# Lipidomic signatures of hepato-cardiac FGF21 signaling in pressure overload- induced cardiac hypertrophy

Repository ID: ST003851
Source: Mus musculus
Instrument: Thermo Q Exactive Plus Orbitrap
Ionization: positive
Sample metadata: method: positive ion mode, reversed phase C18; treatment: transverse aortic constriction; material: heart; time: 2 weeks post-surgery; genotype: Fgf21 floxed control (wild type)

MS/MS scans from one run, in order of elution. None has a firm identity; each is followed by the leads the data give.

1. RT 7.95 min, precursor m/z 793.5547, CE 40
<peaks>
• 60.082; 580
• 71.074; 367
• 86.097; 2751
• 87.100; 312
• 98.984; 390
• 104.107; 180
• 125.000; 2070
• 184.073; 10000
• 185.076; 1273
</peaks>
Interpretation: Ion formula probably C45H79NO8P+. The spectrum may be mixed.

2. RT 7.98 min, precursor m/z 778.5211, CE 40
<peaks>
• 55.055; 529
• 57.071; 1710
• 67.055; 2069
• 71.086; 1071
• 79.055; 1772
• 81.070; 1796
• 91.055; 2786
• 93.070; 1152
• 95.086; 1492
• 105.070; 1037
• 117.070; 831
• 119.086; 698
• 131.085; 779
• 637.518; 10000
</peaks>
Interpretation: Small ions: 131.085 C10H11+, 119.086 C9H11+, 117.070 C9H9+, 105.070 C8H9+, 95.086 C7H11+, 93.070 C7H9+, 91.055 C7H7+, 81.070 C6H9+, 79.055 C6H7+, 71.086 C5H11+, 67.055 C5H7+, 57.071 C4H9+, 55.055 C4H7+. Possible markers: 91.055 (benzyl or tropylium). The spectrum may be mixed.

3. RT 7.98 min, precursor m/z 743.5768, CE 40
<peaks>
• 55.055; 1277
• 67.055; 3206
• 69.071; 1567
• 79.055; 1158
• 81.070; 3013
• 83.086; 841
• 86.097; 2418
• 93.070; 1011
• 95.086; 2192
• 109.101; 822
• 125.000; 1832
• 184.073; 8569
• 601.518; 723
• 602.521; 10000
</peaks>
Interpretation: Small ions: 109.101 C8H13+, 95.086 C7H11+, 93.070 C7H9+, 86.097 C5H12N+, 83.086 C6H11+, 81.070 C6H9+, 79.055 C6H7+, 69.071 C5H9+, 67.055 C5H7+, 55.055 C4H7+. The spectrum may be mixed.

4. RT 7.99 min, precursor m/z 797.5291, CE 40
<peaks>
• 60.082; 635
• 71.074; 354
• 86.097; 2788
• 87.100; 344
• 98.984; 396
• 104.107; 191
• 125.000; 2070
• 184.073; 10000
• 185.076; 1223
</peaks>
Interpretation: Small ions: 86.097 C5H12N+, 60.082 C3H10N+. The spectrum may be mixed.

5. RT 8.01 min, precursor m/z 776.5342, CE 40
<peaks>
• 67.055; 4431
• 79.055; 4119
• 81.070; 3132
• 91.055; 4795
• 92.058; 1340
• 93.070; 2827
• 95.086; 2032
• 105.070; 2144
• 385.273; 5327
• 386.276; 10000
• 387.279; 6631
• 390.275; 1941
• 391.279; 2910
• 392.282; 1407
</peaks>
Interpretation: Small ions: 105.070 C8H9+, 95.086 C7H11+, 93.070 C7H9+, 91.055 C7H7+, 81.070 C6H9+, 79.055 C6H7+, 67.055 C5H7+. Possible markers: 91.055 (benzyl or tropylium). The spectrum may be mixed.

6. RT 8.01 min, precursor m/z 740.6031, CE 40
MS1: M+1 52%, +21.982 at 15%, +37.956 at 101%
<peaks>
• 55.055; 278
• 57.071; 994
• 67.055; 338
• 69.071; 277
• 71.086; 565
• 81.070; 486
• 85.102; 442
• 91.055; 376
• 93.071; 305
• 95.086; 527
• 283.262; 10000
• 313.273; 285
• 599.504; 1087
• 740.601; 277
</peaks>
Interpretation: [M+NH4]+ of C43H78O8; probably CCCCCCCCCCCCCCCC(=O)OCCOCCOCCOCCOCCOCCOc1ccc(CCCCCCCCC)cc1 or a near isomer.
Ranked candidates for C43H78O8 [M+NH4]+: 0.74 CCCCCCCCCCCCCCCC(=O)OCCOCCOCCOCCOCCOCCOc1ccc(CCCCCCCCC)cc1; 0.26 other
Peak formulas, by exact mass: 740.601 = precursor; 283.262 = C18H35O2+; 95.086 = C7H11+; 85.102 = C6H13+; 81.070 = C6H9+; 71.086 = C5H11+; 57.071 = C4H9+

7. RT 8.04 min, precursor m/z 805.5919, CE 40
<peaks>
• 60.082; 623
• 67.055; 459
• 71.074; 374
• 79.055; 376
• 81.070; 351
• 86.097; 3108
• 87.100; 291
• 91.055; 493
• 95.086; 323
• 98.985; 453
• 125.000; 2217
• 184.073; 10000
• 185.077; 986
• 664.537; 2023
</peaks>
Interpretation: Small ions: 86.097 C5H12N+, 60.082 C3H10N+.

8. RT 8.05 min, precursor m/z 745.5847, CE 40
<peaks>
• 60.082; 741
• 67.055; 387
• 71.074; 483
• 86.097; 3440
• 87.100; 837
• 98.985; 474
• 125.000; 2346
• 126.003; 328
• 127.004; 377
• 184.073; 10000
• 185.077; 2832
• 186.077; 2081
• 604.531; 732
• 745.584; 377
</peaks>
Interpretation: Ion formula probably C41H82N2O7P+. This spectrum alone may not be enough to confirm it.
Peak formulas, by exact mass: 745.584 = precursor; 604.531 = C38H70NO4+; 125.000 = C2H6O4P+; 98.985 = H4O4P+; 86.097 = C5H12N+; 60.082 = C3H10N+
